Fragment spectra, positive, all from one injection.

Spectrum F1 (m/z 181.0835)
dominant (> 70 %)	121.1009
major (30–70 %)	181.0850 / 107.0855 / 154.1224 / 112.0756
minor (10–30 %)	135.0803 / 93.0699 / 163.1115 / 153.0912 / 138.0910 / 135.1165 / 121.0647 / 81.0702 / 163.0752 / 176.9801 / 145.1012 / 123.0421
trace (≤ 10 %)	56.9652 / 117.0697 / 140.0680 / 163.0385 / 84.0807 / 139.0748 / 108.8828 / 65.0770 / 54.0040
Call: Ion formula probably C10H13O3+. Estimated probability 0.88. Observed at 2.5 min.
Fragment ions: m/z 81.0702 C6H9+; m/z 93.0699 C7H9+ (loss of C3H4O3); m/z 107.0855 C8H11+ (loss of C2H2O3); m/z 117.0697 C9H9+ (loss of CH2O2 + H2O); m/z 121.0647 C8H9O+ (loss of C2H4O2); m/z 135.0803 C9H11O+ (loss of CH2O2); m/z 139.0748 C8H11O2+ (loss of C2H2O); m/z 153.0912 C9H13O2+ (loss of CO); m/z 163.0752 C10H11O2+ (loss of H2O); m/z 181.0850 C10H13O3+ (precursor)

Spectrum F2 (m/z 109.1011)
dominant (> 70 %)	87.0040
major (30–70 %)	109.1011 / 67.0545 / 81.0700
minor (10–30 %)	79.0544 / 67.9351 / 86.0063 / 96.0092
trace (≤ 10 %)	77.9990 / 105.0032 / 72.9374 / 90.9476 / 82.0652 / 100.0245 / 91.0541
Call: Ion formula C8H13+; adduct and structure open. Observed at 2.5 min.

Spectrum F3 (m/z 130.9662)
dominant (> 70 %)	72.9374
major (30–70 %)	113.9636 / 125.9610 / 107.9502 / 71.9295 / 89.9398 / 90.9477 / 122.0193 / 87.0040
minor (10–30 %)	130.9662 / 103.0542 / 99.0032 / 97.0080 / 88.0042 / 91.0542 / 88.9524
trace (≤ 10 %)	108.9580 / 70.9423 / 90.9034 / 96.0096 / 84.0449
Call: Probably not a sample metabolite as such: iron adduct ion, FeC2H5NO2+. Estimated probability 0.97. Observed at 2.5 min.

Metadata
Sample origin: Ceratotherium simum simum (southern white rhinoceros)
Acquired on: Q Exactive
Preparation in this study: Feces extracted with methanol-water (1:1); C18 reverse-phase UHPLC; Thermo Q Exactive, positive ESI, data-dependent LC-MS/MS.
Sample metadata: health: healthy; material: feces; sex: male; method: C18 reverse phase, positive ESI, Q Exactive; extract: methanol-water (1:1)
Title: SD Zoo - Rhino fecal samples 2019
